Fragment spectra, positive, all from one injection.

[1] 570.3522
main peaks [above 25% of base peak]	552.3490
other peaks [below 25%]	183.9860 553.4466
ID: Composition C30H53NO7P+; not identified further. This scan alone may not settle the call. Retention 14.0 min.

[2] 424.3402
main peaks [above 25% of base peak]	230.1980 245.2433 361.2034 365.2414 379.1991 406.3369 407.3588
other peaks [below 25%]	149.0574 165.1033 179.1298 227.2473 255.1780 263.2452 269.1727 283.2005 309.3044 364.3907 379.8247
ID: No confident match or formula. Retention 14.1 min.

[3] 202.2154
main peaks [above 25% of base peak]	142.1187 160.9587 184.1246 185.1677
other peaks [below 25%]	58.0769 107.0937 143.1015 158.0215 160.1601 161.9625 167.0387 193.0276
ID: Tentative composition C12H28NO+. Some main peaks are unassigned, so the spectrum may be mixed. Retention 14.2 min.

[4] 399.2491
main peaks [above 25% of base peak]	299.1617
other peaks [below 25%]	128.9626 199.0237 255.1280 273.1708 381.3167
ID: Likely Tri(butoxyethyl)phosphate, CCCCOCCOP(=O)(OCCOCCCC)OCCOCCCC (C18H39O7P, [M+H]+). Likely class: Organic phosphoric acids and derivatives. This scan alone may not settle the call. Retention 14.3 min.
Chance of each structure for C18H39O7P [M+H]+: Tri(butoxyethyl)phosphate, CCCCOCCOP(=O)(OCCOCCCC)OCCOCCCC: 85% | not listed: 15%
Annotated peaks: m/z 299.1617 C12H28O6P+ (loss of C6H12O)

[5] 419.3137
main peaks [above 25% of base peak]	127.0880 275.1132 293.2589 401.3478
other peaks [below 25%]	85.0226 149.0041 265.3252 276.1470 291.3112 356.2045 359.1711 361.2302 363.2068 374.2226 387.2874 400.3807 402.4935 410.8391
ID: Tentative composition C26H43O4+. This scan alone may not settle the call. Some main peaks are unassigned, so the spectrum may be mixed. Retention 14.4 min.

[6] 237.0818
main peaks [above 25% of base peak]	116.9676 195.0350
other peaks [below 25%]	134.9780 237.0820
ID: Reads as calcium adduct ion (CaC8H21O3S+). Retention 14.4 min.

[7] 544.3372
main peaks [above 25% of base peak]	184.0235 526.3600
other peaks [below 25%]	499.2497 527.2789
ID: Tentative composition C28H51NO7P+. This scan alone may not settle the call. Some main peaks are unassigned, so the spectrum may be mixed. Retention 14.5 min.

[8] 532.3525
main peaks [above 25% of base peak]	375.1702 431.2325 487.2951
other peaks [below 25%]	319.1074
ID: Formula candidates: C31H51NO4P+, score 0.14. Mass differences fit C2H7N to 487.2951. Retention 14.6 min.

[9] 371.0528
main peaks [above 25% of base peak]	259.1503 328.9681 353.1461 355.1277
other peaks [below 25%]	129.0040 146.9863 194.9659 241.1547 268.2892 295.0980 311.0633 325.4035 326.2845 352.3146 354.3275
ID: Reads as metal adduct ion. This scan alone may not settle the call. Retention 14.6 min.

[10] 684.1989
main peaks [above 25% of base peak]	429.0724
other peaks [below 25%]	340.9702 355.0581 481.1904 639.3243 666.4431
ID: Reads as siloxane background ion. This scan alone may not settle the call. Retention 14.7 min.

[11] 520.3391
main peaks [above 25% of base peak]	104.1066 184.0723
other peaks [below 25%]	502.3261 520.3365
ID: Ion C26H51NO7P+, likely [M+H]+ of C26H50NO7P; structure open. Likely class: Glycerophospholipids. Retention 14.7 min.
Annotated peaks: m/z 104.1066 C5H14NO+ | m/z 184.0723 C5H15NO4P+ | m/z 502.3261 C26H49NO6P+ (loss of H2O) | m/z 520.3365 precursor

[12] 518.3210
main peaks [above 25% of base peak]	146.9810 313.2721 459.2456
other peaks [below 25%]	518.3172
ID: Ion C24H50NNaO7P+, likely [M+Na]+ of C24H50NO7P; structure open. Likely class: Glycerophospholipids. Retention 14.8 min.
Annotated peaks: m/z 146.9810 C2H5NaO4P+ | m/z 313.2721 C19H37O3+ | m/z 459.2456 C21H41NaO7P+ (loss of C3H9N) | m/z 518.3172 precursor

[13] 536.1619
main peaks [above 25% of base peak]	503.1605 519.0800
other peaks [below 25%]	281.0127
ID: Reads as siloxane background ion. This scan alone may not settle the call. Retention 14.9 min.

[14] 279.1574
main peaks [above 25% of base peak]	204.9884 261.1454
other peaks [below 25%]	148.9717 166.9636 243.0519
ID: Composition C16H23O4+; not identified further. This scan alone may not settle the call. Some main peaks are unassigned, so the spectrum may be mixed. Retention 15.0 min.

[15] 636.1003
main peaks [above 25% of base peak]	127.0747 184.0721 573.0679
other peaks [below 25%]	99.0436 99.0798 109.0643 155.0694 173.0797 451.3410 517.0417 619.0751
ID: Formula candidates: C23H26NO20+, score 0.79. Assuming C23H26NO20+: main product ions: 619.0751 C23H23O20+, 573.0679 C22H21O18+, 517.0417 C19H17O17+, 173.0797 C8H13O4+, 155.0694 C8H11O3+, 127.0747 C7H11O2+, 109.0643 C7H9O+, 99.0798 C6H11O+, 99.0436 C5H7O2+. Mass differences fit NH3 to 619.0751. Retention 15.4 min.

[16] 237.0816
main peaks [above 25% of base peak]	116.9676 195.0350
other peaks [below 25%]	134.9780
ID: Reads as calcium adduct ion (CaC8H21O3S+). Retention 15.5 min.

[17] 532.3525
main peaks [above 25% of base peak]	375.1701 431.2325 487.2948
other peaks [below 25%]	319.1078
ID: Formula candidates: C31H51NO4P+, score 0.14. Mass differences fit C2H7N to 487.2948. Retention 15.6 min.

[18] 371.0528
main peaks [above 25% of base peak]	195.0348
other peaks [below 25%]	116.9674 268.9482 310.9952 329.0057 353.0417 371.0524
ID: Reads as metal adduct ion. Retention 15.7 min.

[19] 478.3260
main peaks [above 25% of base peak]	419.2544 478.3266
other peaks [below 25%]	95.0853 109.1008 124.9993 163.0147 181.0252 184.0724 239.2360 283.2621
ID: Likely the lipid LPC O-16:2 (C24H48NO6P, [M+H]+). Retention 15.8 min.
Annotated peaks: m/z 95.0853 C7H11+ | m/z 109.1008 C8H13+ | m/z 124.9993 C2H6O4P+ | m/z 163.0147 C5H8O4P+ | m/z 181.0252 C5H10O5P+ | m/z 184.0724 C5H15NO4P+ | m/z 239.2360 C16H31O+ | m/z 283.2621 C18H35O2+ (loss of C6H14NO4P) | m/z 419.2544 C21H40O6P+ (loss of C3H9N) | m/z 478.3266 precursor

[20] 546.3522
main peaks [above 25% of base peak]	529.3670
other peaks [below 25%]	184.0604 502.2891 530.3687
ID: Composition C28H53NO7P+; not identified further. This scan alone may not settle the call. Some main peaks are unassigned, so the spectrum may be mixed. Retention 15.9 min.

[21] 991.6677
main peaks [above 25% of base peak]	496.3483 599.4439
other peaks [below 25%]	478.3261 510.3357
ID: Composition C48H101N2O14P2+; not identified further. This scan alone may not settle the call. Retention 15.9 min.
Annotated peaks: m/z 478.3261 C24H49NO6P+ | m/z 510.3357 C35H44NO2+ | m/z 599.4439 C29H63N2O10+

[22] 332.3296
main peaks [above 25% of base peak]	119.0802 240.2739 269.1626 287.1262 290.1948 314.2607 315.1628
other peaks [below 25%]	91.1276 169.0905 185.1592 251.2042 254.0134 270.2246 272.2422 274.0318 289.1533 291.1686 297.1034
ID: Composition C23H42N+; not identified further. This scan alone may not settle the call. Some main peaks are unassigned, so the spectrum may be mixed. Retention 15.9 min.

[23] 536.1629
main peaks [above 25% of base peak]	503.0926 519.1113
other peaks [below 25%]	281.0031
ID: Reads as siloxane background ion. This scan alone may not settle the call. Retention 16.0 min.

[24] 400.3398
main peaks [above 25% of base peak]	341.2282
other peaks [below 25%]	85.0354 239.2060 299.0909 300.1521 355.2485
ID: Tentative composition C23H46NO4+. Some main peaks are unassigned, so the spectrum may be mixed. Retention 16.1 min.

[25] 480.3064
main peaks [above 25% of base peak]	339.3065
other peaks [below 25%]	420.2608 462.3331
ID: Composition C23H47NO7P+; not identified further. This scan alone may not settle the call. Retention 16.2 min.

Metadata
Organism or sample type: Mus musculus
Acquired on: LTQ Orbitrap Velos Pro
Method: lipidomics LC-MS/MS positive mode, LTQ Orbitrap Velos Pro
Time: 1 days
Material: lung
Title: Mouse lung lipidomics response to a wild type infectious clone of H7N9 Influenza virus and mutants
